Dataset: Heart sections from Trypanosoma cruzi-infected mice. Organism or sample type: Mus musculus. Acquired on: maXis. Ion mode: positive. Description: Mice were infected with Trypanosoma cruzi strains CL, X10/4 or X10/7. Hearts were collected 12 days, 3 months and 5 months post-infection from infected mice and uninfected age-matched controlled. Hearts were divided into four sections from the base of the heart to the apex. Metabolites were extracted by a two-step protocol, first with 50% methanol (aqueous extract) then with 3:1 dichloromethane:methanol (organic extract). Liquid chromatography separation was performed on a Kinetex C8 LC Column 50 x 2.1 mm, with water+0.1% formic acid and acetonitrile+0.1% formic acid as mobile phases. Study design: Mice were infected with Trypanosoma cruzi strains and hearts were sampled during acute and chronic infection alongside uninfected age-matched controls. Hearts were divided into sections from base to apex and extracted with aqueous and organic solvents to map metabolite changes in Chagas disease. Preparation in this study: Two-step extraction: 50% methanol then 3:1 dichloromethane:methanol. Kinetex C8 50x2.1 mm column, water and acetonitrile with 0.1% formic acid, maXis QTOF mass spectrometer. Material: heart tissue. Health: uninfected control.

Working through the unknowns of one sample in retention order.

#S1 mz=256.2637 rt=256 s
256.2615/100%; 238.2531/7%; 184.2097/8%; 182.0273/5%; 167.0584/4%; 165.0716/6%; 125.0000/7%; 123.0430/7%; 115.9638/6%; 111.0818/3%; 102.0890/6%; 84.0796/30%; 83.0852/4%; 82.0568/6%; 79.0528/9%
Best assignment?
Best ion formula, uncertain: C16H34NO+.

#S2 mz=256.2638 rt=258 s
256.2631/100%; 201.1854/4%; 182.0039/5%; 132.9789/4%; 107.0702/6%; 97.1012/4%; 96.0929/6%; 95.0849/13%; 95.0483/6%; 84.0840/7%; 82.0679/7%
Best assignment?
Best ion formula, uncertain: C16H34NO+.

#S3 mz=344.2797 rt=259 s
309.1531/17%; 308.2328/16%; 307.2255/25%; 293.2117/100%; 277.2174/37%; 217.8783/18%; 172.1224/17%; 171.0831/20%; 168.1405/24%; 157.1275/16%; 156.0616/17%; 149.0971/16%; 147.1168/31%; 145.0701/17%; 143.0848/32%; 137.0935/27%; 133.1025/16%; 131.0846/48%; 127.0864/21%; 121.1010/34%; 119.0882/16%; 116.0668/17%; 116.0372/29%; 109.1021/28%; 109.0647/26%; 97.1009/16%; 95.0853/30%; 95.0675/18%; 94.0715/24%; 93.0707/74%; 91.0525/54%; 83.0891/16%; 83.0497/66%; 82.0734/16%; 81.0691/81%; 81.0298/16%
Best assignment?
The ion is C19H38NO4+. This scan alone may not settle the call. Much of the strong signal is not assigned to this ion.

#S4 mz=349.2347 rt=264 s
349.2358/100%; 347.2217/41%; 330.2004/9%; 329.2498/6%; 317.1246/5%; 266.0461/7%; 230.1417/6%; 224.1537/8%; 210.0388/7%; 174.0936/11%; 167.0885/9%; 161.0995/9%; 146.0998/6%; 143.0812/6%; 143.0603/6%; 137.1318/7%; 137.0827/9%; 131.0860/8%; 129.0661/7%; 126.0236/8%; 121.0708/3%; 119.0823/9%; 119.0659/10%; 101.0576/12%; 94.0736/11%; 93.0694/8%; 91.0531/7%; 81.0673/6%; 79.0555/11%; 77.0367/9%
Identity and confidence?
Best ion formula, uncertain: C19H34NaO4+. This ion alone may not settle the call.

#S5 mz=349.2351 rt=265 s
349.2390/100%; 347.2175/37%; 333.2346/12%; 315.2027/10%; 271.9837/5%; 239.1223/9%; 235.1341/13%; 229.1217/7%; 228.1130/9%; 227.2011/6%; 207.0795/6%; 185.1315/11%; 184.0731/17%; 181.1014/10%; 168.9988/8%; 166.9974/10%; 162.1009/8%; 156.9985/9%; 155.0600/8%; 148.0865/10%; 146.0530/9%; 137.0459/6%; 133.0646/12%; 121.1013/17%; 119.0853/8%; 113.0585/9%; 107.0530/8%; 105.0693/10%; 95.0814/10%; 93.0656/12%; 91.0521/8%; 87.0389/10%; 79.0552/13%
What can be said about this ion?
Fragments with one fitting formula: 121.1013 C9H13+, 79.0552 C6H7+.

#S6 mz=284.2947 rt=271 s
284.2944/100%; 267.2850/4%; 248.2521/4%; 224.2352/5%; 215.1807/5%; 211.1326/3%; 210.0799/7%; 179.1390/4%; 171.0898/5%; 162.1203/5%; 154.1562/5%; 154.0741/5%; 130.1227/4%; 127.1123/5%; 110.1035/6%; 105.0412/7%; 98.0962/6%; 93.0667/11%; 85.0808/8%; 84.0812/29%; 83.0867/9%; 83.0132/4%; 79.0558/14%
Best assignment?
Ion C18H38NO+, likely [M+H]+ of C18H37NO; structure open.

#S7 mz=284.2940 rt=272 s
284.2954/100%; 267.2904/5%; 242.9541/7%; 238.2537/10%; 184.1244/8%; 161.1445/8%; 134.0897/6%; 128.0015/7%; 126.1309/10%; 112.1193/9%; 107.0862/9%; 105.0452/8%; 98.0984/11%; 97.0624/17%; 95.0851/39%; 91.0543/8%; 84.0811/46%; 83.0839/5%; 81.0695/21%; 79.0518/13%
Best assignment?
Ion C18H38NO+, likely [M+H]+ of C18H37NO; structure open.
Peak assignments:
- 284.2954: C18H38NO+ precursor
- 238.2537: C16H32N+ (loss of C2H6O)
- 107.0862: C8H11+
- 95.0851: C7H11+
- 84.0811: C5H10N+
- 83.0839: C6H11+
- 81.0695: C6H9+

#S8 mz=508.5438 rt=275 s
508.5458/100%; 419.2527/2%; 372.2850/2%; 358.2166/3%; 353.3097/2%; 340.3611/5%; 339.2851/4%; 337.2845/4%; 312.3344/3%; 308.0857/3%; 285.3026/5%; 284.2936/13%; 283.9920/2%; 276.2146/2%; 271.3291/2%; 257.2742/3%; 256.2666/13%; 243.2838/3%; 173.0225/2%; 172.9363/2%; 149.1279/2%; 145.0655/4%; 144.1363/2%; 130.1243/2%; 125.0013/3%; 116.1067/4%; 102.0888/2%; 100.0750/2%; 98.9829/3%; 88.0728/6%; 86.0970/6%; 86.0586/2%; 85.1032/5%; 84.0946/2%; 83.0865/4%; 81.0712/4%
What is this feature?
Best ion formula, uncertain: C34H70NO+. This scan alone may not settle the call.
